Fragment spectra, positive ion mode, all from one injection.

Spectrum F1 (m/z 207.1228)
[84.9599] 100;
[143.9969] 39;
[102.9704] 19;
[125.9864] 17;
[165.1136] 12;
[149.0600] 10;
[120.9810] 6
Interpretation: Neutral losses: C2H2O to 165.1136. Tentative composition C10H15N4O+. The call may need more than this one scan. Much of the strong signal is not assigned to this ion. Retention 9.7 min.

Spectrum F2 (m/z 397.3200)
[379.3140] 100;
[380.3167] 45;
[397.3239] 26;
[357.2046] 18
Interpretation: Candidate ion formulas, none certain: C26H41N2O+ (score 0.64, explains 69%). The first would be C26H40N2O as [M+H]+. Retention 9.7 min.

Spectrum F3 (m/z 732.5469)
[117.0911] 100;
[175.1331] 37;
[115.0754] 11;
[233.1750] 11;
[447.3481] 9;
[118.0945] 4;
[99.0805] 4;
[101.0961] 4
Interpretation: [M+NH4]+ of C36H74O13, probably PPG (12), CC(O)COC(C)COC(C)COC(C)COC(C)COC(C)COC(C)COC(C)COC(C)COC(C)COC(C)COC(C)CO. Likely class: Organooxygen compounds. Retention 9.7 min.
Possible structures for C36H74O13 [M+NH4]+ (probability): PPG (12), CC(O)COC(C)COC(C)COC(C)COC(C)COC(C)COC(C)COC(C)COC(C)COC(C)COC(C)COC(C)CO: 89% | none of these: 11%

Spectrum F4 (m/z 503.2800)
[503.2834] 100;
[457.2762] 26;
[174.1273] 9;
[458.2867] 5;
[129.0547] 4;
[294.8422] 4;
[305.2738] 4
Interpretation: Neutral losses: CH2O2 to 457.2762. Tentative composition C23H44NaO10+. Another ion of the same compound would help confirm this. Retention 9.7 min.

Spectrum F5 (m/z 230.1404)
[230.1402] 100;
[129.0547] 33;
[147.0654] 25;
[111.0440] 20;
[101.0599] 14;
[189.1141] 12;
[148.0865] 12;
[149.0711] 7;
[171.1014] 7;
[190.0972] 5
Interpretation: Tentative composition C11H20NO4+. Retention 9.8 min.

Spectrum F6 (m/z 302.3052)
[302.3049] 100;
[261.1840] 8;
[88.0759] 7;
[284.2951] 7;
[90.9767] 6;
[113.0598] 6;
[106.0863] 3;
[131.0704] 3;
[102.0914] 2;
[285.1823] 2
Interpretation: Neutral losses: H2O to 284.2951. Composition C18H40NO2+; not identified further. Retention 9.8 min.

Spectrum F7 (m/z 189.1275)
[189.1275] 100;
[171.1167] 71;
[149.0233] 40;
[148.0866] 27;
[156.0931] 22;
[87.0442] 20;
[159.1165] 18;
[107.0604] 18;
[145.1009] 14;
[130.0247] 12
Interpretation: Neutral losses: H2O to 171.1167, CH2O to 159.1165. Composition C13H17O+; not identified further. Retention 9.8 min.

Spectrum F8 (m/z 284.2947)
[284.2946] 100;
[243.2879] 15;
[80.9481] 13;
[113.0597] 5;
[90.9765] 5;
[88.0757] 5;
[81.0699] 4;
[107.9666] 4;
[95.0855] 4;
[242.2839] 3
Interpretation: Neutral losses: C2H2O to 242.2839. Likely formula C18H37NO ([M+H]+, ion C18H38NO+). Retention 9.9 min.

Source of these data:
Source given for the study: environmental samples
Acquired on: Q Exactive
Preparation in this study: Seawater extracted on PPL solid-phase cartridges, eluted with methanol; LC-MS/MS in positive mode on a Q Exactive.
Extract: PPL solid-phase extraction
Method: positive mode
Material: seawater dissolved organic matter
Dataset: Marine DOM Hawaii K-Bay Survey
Repository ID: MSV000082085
